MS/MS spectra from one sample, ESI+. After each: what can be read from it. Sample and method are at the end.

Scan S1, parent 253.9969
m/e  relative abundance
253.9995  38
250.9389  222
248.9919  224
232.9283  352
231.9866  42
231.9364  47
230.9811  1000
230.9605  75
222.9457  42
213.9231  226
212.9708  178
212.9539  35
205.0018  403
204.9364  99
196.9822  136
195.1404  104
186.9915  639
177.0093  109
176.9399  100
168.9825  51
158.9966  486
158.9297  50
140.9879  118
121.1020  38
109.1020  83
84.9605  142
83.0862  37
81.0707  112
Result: Likely metal adduct ion. (p = 0.85). RT = 43 s

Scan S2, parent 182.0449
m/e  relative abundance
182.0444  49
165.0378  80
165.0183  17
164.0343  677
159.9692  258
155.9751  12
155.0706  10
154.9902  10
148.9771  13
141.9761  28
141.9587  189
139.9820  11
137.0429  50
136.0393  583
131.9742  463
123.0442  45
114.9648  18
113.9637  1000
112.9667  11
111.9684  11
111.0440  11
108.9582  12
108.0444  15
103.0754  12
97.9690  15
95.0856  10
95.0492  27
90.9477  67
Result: The ion is C8H8NO4+. Some main peaks are unassigned, so the spectrum may be mixed. RT = 44 s

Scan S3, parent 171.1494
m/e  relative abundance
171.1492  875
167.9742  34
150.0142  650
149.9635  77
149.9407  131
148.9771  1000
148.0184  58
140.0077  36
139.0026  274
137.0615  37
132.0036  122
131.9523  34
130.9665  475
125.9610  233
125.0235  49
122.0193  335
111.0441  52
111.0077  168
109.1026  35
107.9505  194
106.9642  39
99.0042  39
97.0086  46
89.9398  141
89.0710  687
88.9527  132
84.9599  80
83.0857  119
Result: Ion formula probably C9H19N2O+. This spectrum alone may not be enough to confirm it. Some main peaks are unassigned, so the spectrum may be mixed. RT = 44 s

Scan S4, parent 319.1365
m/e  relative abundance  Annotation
319.1362  1000  C12H24NaO8+ precursor
267.8850  12
256.9102  8
221.9377  7
167.0579  7
157.0858  14  C8H13O3+
140.0431  51
139.0390  165  C7H7O3+
121.0292  10  C7H5O2+
112.9955  8
97.0294  14  C5H5O2+
95.0499  17  C6H7O+
85.0292  15  C4H5O2+
Result: Likely formula C12H24O8 ([M+Na]+, ion C12H24NaO8+). (p = 0.87). RT = 44 s

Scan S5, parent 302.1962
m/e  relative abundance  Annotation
302.1952  641  C15H28NO5+ precursor
263.0096  47
244.9985  22
244.0584  33
241.1455  15
239.9987  18
237.9115  18
225.9814  44
207.9719  58
180.8984  16
140.0427  110
139.0392  171  C7H7O3+
131.9749  14
128.1078  22
124.1214  47
123.1167  219  C9H15+
121.0295  16
103.0960  72
102.0914  1000  C5H12NO+
100.0767  90  C5H10NO+
95.0861  14
95.0499  57  C6H7O+
86.0972  30
84.9602  14
84.0817  22
81.0706  74  C6H9+
Result: [M+H]+ of C15H27NO5; best candidate, uncertain: CC1(C)CC(OC(=O)CCC(=O)O)CC(C)(C)N1CCO. (p = 0.62). RT = 44 s.
Ranked candidates for C15H27NO5 [M+H]+: CC1(C)CC(OC(=O)CCC(=O)O)CC(C)(C)N1CCO: 62%; CC1(C)CC(O)CC(C)(C)N1CCOC(=O)CCC(=O)O: 5%; CCON1C(C)(C)CC(OC(=O)CCC(=O)O)CC1(C)C: 4%; CC(O)N1C(C)(C)CC(OC(=O)CCC(=O)O)CC1(C)C: 3%; other: 26%

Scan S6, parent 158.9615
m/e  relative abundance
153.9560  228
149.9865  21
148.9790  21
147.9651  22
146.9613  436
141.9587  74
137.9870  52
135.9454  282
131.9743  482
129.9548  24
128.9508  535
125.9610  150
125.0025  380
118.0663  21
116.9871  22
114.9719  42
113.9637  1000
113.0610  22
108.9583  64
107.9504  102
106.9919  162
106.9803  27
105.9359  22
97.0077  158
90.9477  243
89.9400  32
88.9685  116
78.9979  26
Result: Likely inorganic or metal-containing ion. (p = 0.80). RT = 46 s

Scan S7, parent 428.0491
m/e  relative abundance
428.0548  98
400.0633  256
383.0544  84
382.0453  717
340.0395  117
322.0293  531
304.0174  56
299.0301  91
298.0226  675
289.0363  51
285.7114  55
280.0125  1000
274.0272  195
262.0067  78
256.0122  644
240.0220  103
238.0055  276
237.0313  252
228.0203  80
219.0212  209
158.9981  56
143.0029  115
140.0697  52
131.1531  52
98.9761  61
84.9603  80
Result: Likely metal adduct ion. (p = 0.63). RT = 46 s

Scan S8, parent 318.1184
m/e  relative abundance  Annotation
276.9950  14
267.8867  12
145.0514  46
140.0424  118
139.0390  1000  C7H7O3+
127.0403  20
121.0285  91  C7H5O2+
97.0293  45  C5H5O2+
95.0492  128  C6H7O+
85.0285  122  C4H5O2+
Result: Tentatively Benzoic acid + 1O, O-Hex, O=C(O)c1ccc(OC2OC(CO)C(O)C(O)C2O)cc1 or a related isomer (C13H16O8, [M+NH4]+). (p = 0.62). RT = 48 s.
Ranked candidates for C13H16O8 [M+NH4]+: Benzoic acid + 1O, O-Hex, O=C(O)c1ccc(OC2OC(CO)C(O)C(O)C2O)cc1: 14%; glucosyl salicylate, O=C(OC1OC(CO)C(O)C(O)C1O)c1ccccc1O: 4%; 1-(4-Hydroxybenzoyl)glucose, O=C(OC1OC(CO)C(O)C(O)C1O)c1ccc(O)cc1: 4%; other: 78%

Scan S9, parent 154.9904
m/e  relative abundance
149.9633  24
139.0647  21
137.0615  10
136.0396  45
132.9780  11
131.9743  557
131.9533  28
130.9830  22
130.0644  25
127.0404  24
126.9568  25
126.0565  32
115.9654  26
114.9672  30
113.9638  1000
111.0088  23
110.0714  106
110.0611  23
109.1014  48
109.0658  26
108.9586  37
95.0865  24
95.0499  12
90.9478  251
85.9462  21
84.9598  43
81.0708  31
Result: Likely inorganic or metal-containing ion. (p = 0.80). RT = 49 s

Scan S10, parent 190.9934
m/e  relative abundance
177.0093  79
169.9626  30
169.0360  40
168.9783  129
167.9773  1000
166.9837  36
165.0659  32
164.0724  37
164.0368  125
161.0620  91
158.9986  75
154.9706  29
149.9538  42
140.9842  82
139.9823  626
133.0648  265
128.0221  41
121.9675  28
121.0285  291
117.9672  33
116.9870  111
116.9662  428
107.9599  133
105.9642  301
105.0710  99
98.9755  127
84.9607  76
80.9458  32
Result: Likely inorganic or metal-containing ion. (p = 0.80). RT = 50 s

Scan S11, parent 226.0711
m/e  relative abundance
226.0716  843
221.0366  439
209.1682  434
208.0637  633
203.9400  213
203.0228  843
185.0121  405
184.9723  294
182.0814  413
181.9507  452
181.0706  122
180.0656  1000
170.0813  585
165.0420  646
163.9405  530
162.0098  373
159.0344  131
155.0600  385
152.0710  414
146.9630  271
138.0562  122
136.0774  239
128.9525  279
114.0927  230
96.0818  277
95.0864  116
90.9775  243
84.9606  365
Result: Likely formula C10H11NO5 ([M+H]+, ion C10H12NO5+). Some main peaks are unassigned, so the spectrum may be mixed. RT = 51 s

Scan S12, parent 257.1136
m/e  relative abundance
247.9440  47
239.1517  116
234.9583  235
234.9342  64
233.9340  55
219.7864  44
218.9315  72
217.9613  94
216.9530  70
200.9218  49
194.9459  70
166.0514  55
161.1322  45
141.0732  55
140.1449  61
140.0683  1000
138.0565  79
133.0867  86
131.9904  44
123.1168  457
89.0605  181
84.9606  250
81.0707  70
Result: Ion formula probably C11H17N2O5+. A better scan would help confirm this. Some main peaks are unassigned, so the spectrum may be mixed. RT = 54 s

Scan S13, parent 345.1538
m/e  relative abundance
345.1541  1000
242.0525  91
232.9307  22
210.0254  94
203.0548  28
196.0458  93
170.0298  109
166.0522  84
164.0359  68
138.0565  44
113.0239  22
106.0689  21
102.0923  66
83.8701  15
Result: Fragments with one fitting formula: 113.0239 C5H5O3+, 102.0923 C5H12NO+. RT = 54 s

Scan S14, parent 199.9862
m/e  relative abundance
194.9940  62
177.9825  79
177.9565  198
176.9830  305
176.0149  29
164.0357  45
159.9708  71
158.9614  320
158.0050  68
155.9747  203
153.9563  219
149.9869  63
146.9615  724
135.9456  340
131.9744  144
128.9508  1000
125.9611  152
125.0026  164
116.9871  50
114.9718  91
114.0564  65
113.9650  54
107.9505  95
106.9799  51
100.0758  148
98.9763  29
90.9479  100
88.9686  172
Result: Likely inorganic or metal-containing ion. (p = 0.80). RT = 54 s

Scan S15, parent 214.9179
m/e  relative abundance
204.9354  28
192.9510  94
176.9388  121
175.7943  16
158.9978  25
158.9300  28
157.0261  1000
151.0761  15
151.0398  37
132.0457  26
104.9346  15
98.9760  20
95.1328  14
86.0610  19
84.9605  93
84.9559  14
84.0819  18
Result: Likely inorganic or metal-containing ion. (p = 0.80). RT = 56 s

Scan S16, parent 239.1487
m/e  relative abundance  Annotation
222.9937  69
222.1192  34
217.9619  119
215.0243  36
195.1275  44
194.9467  191
194.8083  34
134.0903  42
133.0860  370  C6H13O3+ (*CCOCCOCCO)
102.9710  38
95.0864  79  C7H11+
90.9774  34
89.0598  1000  C4H9O2+ (*CCOCCO)
85.1021  47  C6H13+
84.9601  324
81.0340  37
Result: Likely pentaethylene glycol, OCCOCCOCCOCCOCCO (C10H22O6, [M+H]+). Likely class: Organooxygen compounds. (p = 0.76). RT = 56 s.
Ranked candidates for C10H22O6 [M+H]+: pentaethylene glycol, OCCOCCOCCOCCOCCO: 76%; other: 24%

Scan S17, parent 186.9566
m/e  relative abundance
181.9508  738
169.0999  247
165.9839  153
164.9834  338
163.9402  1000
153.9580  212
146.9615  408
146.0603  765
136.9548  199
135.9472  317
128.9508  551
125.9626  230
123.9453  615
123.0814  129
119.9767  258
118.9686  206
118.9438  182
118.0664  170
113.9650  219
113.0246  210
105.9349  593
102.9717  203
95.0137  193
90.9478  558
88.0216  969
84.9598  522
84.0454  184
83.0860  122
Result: Likely inorganic or metal-containing ion. (p = 0.80). RT = 57 s

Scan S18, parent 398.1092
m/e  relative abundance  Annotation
354.9125  16
178.0605  112
177.0548  1000  C10H9O3+
147.0670  77
145.0286  327  C9H5O2+
140.0698  26
129.0563  82
117.0344  38
111.0450  34
101.0602  51  C5H9O2+
85.1019  38
Result: Likely formula C17H16O10 ([M+NH4]+, ion C17H20NO10+). Likely class: Cinnamic acids and derivatives. (p = 0.87). RT = 57 s.
Ranked candidates for C17H16O10 [M+NH4]+: COc1cc(C=CC(=O)OC2C(O)C=C(C(=O)O)OC2C(=O)O)ccc1O (in silico): 16%; other: 84%

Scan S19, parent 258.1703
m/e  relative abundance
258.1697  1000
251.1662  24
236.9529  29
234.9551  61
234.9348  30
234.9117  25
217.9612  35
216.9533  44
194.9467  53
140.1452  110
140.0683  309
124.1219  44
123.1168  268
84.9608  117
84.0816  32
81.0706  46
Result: The ion is C13H24NO4+. A better scan would help confirm this. RT = 58 s

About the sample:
Organism or sample type: Zea mays with Bacillus subtilis
Acquired on: Q-Exactive
Preparation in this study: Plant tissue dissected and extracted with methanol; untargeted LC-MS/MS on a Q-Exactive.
Sample: extract: methanol; material: corn plant tissue; treatment: Bacillus subtilis inoculation
Study: Corn-Bacillus Interaction V
Tags: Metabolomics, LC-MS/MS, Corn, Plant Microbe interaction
